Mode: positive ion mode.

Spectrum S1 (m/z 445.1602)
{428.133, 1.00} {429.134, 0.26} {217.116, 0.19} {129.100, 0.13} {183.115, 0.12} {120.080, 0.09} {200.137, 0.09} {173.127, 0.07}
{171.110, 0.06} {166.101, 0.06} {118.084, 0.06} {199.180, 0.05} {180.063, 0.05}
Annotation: Precursor loses NH3 to 428.133. Fragments with one fitting formula: 120.080 C8H10N+. It comes off at 2.8 min.

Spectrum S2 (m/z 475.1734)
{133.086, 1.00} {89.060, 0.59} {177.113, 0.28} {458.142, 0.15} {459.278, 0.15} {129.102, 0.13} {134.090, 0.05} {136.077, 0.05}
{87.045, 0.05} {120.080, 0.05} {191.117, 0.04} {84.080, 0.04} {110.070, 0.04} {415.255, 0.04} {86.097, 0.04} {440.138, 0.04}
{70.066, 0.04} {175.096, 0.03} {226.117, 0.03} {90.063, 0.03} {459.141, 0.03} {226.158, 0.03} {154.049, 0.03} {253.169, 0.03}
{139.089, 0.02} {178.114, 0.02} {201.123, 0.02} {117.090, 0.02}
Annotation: Fragments with one fitting formula: 133.086 C6H13O3+, 129.102 C6H13N2O+, 89.060 C4H9O2+. Possible markers: 133.086 (polyethylene glycol unit), 89.060 (polyethylene glycol unit). It comes off at 3.1 min.

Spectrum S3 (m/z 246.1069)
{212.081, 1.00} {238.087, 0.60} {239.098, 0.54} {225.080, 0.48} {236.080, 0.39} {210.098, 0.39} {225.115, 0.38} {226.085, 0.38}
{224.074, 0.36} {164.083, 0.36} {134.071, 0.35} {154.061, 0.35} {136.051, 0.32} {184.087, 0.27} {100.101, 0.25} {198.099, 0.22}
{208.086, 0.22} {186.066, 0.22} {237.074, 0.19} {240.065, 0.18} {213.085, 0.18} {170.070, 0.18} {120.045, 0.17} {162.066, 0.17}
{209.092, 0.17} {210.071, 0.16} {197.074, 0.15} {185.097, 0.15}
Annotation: Fragments with one fitting formula: 170.070 C10H8N3+. It comes off at 3.5 min.

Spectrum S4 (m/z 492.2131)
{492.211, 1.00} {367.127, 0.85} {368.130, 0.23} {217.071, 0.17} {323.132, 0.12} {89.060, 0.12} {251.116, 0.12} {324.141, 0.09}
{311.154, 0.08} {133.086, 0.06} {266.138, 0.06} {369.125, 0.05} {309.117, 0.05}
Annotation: Fragments with one fitting formula: 133.086 C6H13O3+, 89.060 C4H9O2+. It comes off at 4.3 min.

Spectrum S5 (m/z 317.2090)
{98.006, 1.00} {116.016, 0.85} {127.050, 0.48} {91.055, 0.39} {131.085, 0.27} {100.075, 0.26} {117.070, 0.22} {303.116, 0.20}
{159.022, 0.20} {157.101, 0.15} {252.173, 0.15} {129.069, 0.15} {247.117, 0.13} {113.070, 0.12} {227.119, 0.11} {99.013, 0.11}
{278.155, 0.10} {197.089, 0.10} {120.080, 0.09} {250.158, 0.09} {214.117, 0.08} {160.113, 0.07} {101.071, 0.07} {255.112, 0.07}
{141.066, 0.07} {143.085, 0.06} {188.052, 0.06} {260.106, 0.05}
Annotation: Fragments with one fitting formula: 157.101 C12H13+, 143.085 C11H11+, 131.085 C10H11+, 129.069 C10H9+, 117.070 C9H9+, 113.070 C5H9N2O+, 101.071 C4H9N2O+, 91.055 C7H7+. Possible markers: 91.055 (benzyl or tropylium). It comes off at 4.4 min.

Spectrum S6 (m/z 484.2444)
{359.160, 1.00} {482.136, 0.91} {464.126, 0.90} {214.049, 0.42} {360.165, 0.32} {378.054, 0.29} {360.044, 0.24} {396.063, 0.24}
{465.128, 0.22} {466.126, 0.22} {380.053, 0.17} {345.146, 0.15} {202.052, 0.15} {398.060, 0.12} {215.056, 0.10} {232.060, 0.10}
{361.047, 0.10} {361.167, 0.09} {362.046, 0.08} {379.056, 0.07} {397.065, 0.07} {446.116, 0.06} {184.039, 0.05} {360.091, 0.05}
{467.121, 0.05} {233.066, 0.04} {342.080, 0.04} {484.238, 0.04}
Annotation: Best ion formula, uncertain: C26H34N3O6+. Some main peaks are unassigned, so the spectrum may be mixed. It comes off at 4.7 min.

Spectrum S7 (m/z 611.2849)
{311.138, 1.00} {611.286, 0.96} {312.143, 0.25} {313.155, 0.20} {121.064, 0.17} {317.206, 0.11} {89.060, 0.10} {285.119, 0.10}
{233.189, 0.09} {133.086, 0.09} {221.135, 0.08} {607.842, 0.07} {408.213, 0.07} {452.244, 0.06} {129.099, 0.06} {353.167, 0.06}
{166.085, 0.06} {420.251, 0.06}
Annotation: C35H39N4O6+; most likely C35H38N4O6 as [M+H]+. No structure assigned. Likely class: Tetrapyrroles and derivatives. A better scan would help confirm this. Estimated probability 0.92. It comes off at 6.5 min.
Assigned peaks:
  121.064 C8H9O+
  233.189 C16H25O+
  285.119 C11H17N4O5+
  311.138 C18H19N2O3+
  313.155 C18H21N2O3+
  317.206 C15H29N2O5+
  408.213 C20H30N3O6+
  420.251 C27H34NO3+
  611.286 C35H39N4O6+ precursor
Ranked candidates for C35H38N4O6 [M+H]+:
  C=CC1=C(C)C(C=c2[nH]c(=Cc3[nH]c(C=C4NC(=O)C(C)=C4C=C)c(C)c3CCC(=O)OC)c(CCC(=O)OC)c2C)=NC1=O: 30%
  C=CC1=C(C)C(C=C2NC(=O)C(CCC(=O)OC)=C2C)=NC1=Cc1[nH]c(C=C2NC(=O)C(CCC(=O)OC)=C2C)c(C=C)c1C: 4%
  C=CC1=C(C)C(=O)NC1=Cc1[nH]c(C=c2[nH]c(=CC3=NC(=O)C(C)=C3C=C)c(C)c2CCC(=O)OC)c(CCC(=O)OC)c1C: 3%
  not listed: 63%

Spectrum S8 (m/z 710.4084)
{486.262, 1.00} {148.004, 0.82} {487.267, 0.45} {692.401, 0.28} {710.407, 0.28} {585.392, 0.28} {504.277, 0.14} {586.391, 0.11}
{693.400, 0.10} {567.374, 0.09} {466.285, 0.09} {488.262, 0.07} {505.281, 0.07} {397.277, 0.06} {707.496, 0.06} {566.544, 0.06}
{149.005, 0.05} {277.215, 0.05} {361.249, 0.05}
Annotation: Candidate ion formulas, none certain: C32H65NNaO12S+, score 0.45. It comes off at 7.5 min.

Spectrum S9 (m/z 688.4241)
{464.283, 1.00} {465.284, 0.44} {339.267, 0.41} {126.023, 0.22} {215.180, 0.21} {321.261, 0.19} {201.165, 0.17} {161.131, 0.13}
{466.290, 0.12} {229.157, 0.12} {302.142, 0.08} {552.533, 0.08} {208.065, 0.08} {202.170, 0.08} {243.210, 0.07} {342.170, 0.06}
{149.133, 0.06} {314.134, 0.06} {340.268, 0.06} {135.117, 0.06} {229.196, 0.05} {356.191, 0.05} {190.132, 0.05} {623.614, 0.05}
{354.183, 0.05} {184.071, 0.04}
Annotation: Fragments with one fitting formula: 161.131 C12H17+, 149.133 C11H17+, 135.117 C10H15+. It comes off at 7.6 min.

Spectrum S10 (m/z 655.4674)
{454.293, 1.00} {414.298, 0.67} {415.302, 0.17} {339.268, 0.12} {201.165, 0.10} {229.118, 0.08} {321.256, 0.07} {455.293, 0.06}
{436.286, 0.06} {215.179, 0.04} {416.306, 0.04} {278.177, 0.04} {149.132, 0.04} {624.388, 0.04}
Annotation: Best ion formula, uncertain: C39H63N2O6+. This ion alone may not settle the call. Estimated probability 0.72. It comes off at 8.0 min.
Assigned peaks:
  215.179 C16H23+
  229.118 C10H17N2O4+
  321.256 C24H33+
  339.268 C24H35O+
  414.298 C26H40NO3+
  436.286 C28H38NO3+
  454.293 C28H40NO4+

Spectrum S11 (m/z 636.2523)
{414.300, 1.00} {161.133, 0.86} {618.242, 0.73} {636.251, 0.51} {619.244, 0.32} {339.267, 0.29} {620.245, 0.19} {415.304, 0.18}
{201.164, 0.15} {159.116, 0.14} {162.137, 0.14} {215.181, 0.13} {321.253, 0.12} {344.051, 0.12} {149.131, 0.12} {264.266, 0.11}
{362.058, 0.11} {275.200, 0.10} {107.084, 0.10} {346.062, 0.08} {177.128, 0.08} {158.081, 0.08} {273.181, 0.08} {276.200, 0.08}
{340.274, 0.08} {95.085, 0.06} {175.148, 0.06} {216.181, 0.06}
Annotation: Precursor loses H2O to 618.242. Fragments with one fitting formula: 161.133 C12H17+, 159.116 C12H15+, 158.081 C7H12NO3+, 95.085 C7H11+. It comes off at 8.1 min.

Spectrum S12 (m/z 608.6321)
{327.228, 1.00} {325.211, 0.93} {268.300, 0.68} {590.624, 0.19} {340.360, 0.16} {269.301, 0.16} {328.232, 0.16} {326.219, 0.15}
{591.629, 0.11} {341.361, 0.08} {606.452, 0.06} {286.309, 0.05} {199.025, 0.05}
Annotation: Best ion formula, uncertain: C40H82NO2+. Some main peaks are unassigned, so the spectrum may be mixed. It comes off at 10.8 min.

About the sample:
Species: Homo sapiens
MS platform: maXis
Preparation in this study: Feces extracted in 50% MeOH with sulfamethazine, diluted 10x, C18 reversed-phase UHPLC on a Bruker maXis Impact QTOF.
Sample metadata: treatment: with buffer; extract: 50% methanol; material: feces; method: C18 RP-UHPLC, Bruker maXis Impact; clinical group: HIV infection with opioid and methamphetamine addiction
Dataset: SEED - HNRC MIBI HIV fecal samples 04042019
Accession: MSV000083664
